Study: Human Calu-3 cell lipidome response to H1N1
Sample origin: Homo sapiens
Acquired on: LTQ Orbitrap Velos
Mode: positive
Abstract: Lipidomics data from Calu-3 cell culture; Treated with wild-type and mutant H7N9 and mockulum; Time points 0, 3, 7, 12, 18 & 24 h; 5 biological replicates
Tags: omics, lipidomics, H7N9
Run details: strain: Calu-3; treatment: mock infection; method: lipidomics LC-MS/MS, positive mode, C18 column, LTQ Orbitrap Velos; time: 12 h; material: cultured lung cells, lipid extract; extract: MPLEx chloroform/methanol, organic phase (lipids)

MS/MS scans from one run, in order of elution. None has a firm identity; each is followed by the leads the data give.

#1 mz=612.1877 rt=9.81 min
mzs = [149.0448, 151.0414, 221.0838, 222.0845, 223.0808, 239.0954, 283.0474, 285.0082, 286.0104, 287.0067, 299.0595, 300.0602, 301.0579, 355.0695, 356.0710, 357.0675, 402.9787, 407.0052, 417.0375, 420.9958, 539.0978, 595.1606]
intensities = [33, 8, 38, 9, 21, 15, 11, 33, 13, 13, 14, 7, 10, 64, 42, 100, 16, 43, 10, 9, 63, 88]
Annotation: Reads as siloxane background ion. A better scan would help confirm this. Confidence 0.93.

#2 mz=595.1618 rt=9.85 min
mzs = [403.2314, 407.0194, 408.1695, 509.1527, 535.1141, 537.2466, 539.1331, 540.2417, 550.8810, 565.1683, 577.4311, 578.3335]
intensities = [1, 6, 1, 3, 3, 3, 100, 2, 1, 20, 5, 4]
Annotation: Ranked ion formulas (unconfirmed): C22H31N2O17+ 0.08.

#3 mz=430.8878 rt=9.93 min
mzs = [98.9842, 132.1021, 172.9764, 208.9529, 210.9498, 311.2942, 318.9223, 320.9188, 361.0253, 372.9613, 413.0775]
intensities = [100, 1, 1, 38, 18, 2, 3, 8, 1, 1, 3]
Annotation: Reads as inorganic or metal-containing ion. Confidence 0.80.

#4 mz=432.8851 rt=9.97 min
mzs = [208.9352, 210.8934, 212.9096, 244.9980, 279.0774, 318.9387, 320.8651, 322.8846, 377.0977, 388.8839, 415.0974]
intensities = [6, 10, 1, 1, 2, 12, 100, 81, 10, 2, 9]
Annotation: Reads as inorganic or metal-containing ion. Confidence 0.80.

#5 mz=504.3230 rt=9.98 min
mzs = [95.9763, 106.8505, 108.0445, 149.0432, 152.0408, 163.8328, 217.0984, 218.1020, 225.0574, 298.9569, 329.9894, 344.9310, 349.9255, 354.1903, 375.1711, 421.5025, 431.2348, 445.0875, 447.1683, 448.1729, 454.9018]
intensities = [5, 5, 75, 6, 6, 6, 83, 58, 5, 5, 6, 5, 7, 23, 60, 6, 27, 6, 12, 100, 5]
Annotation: Tentative composition C29H47NO4P+. Confidence 0.65.
Peaks:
217.0984 = C10H18O3P+
375.1711 = C21H28O4P+
431.2348 = C25H36O4P+ loss of C4H11N

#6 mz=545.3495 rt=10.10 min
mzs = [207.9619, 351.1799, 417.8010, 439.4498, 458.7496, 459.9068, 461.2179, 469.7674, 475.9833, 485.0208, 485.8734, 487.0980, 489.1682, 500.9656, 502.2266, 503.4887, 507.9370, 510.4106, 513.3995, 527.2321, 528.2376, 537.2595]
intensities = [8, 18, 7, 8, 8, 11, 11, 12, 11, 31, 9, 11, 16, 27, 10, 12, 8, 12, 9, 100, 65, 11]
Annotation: Tentative composition C31H50N2O4P+. Another ion of the same compound would help confirm this. Much of the strong signal is not assigned to this ion.

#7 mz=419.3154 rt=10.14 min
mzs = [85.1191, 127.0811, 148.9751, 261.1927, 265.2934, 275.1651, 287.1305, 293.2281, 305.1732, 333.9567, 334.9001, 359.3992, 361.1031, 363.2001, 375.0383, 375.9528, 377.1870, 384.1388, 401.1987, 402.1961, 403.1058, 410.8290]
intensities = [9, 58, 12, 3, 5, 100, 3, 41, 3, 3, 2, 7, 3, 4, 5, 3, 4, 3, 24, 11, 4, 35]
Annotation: Tentative composition C26H43O4+. Much of the strong signal is not assigned to this ion.

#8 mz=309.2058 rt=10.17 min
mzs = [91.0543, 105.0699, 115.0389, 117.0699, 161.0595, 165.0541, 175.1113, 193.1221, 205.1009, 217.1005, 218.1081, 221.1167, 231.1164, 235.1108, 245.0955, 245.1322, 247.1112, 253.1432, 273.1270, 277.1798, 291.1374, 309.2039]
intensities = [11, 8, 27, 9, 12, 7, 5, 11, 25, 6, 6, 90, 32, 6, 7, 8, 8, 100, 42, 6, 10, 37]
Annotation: Tentative composition C18H29O4+. Confidence 0.70.
Peaks:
91.0543 = C7H7+
105.0699 = C8H9+
115.0389 = C5H7O3+
117.0699 = C9H9+
161.0595 = C10H9O2+
165.0541 = C9H9O3+
175.1113 = C12H15O+
193.1221 = C12H17O2+
221.1167 = C13H17O3+ loss of C5H12O
253.1432 = C14H21O4+ loss of C4H8
277.1798 = C17H25O3+ loss of CH4O
309.2039 = precursor
